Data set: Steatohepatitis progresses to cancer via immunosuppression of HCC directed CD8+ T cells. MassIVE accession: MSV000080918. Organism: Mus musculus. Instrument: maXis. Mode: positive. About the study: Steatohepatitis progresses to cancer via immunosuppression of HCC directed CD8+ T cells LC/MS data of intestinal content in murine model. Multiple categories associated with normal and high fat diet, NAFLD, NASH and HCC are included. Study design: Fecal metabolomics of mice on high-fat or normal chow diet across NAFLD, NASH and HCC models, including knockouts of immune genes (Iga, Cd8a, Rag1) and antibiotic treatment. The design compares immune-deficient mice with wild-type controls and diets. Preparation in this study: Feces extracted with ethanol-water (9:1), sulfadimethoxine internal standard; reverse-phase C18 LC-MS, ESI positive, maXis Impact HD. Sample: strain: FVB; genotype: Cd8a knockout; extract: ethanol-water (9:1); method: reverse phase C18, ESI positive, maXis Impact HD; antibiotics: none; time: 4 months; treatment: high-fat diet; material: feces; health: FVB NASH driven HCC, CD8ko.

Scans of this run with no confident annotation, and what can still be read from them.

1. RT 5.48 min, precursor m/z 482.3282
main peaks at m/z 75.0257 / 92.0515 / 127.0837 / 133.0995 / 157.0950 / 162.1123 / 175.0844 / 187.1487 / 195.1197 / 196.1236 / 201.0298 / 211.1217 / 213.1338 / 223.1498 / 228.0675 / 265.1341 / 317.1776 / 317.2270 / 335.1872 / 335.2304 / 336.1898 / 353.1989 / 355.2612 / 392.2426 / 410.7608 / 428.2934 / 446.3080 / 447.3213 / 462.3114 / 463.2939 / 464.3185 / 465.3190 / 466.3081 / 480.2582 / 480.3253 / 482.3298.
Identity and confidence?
Ion formula C27H48NO4S+; adduct and structure open. This scan alone may not settle the call.

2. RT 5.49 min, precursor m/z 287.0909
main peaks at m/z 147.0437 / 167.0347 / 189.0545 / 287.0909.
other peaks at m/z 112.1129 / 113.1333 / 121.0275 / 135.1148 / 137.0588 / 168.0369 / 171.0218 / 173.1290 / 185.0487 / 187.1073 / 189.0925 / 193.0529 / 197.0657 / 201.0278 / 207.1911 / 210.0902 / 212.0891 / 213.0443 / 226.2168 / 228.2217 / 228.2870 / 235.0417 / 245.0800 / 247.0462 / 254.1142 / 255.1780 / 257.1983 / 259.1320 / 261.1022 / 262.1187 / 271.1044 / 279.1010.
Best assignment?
Likely formula C16H14O5 ([M+H]+, ion C16H15O5+).

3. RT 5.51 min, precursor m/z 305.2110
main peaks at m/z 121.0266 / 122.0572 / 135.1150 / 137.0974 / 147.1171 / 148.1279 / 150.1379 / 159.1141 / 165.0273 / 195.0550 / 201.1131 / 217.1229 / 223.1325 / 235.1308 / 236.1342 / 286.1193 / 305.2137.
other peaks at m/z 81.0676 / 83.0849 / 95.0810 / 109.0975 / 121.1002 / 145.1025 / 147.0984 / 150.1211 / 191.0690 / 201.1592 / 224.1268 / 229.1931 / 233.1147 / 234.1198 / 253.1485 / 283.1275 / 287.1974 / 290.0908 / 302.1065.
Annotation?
Low-mass fragments fit 147.1171 C11H15+, 83.0849 C6H11+.

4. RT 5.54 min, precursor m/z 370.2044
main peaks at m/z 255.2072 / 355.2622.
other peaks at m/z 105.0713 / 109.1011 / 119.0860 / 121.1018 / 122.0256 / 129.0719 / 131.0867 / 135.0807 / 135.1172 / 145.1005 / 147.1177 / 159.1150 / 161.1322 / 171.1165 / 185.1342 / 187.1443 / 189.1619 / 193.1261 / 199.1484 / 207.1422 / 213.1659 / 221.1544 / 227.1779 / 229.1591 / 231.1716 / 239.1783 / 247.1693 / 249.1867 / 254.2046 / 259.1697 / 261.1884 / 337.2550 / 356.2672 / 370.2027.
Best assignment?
Ion formula probably C19H32NO4S+. Much of the strong signal is not assigned to this ion.

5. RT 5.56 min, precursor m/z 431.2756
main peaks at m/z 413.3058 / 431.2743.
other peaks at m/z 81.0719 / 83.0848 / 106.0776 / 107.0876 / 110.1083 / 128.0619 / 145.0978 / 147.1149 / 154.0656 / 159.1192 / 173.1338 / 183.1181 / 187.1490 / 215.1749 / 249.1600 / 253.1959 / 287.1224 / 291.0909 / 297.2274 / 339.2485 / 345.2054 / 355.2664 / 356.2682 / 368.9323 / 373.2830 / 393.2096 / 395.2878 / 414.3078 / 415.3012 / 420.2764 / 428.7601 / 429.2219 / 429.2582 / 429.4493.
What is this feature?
Ion formula probably C24H40NaO5+. This scan alone may not settle the call.

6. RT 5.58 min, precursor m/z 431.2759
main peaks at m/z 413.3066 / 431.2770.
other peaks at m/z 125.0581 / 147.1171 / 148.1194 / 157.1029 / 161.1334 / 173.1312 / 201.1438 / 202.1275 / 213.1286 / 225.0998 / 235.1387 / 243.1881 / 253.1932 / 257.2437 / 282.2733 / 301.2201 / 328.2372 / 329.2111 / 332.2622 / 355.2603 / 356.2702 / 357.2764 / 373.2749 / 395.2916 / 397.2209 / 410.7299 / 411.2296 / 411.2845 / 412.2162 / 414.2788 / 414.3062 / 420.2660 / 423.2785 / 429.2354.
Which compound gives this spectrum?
Ion formula probably C24H40NaO5+.

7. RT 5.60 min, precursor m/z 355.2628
main peaks at m/z 355.2622 [precursor].
other peaks at m/z 105.0704 [C8H9+] / 107.0851 [C8H11+] / 119.0853 [C9H11+] / 123.0795 [C8H11O+] / 131.0848 [C10H11+] / 133.1012 [C10H13+] / 135.1176 [C10H15+] / 143.0863 [C11H11+] / 145.1015 [C11H13+] / 147.1188 / 149.1321 [C11H17+] / 159.1183 / 161.1351 / 169.1019 [C13H13+] / 173.1310 / 181.1217 [C11H17O2+] / 183.1167 [C14H15+] / 185.1321 [C14H17+] / 195.1431 / 199.1486 [C15H19+] / 201.1637 [C15H21+] / 211.1505 / 213.1638 [C16H21+] / 215.1841 / 227.1408 / 227.1784 [C17H23+] / 229.1589 [C16H21O+] / 241.1948 [C18H25+] / 245.1545 / 247.1672 / 259.1663 / 261.1828 / 275.2003 [C18H27O2+ (C6H8 lost)] / 337.2499 / 353.1956.
Which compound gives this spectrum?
Likely formula C24H38O4 ([M+H-2H2O]+, ion C24H35O2+).
Chance of each structure for C24H38O4 [M+H-2H2O]+: Apocholic acid, CC(CCC(=O)O)C1CCC2=C3CCC4CC(O)CCC4(C)C3CC(O)C21C: 0.14; CC(CCC(=O)O)C1CCC2C3C(O)CC4CCC=CC4(C)C3CC(O)C12C: 0.08; not listed: 0.78

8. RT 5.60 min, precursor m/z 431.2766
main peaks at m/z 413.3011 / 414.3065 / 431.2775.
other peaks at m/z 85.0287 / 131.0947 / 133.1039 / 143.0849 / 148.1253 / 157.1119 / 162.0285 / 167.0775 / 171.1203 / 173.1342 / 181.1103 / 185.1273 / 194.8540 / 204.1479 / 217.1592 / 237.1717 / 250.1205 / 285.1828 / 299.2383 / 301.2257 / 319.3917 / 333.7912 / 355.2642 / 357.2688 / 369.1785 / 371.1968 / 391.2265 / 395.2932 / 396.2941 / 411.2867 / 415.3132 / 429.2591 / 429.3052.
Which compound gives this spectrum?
Ion formula probably C24H40NaO5+. This scan alone may not settle the call.
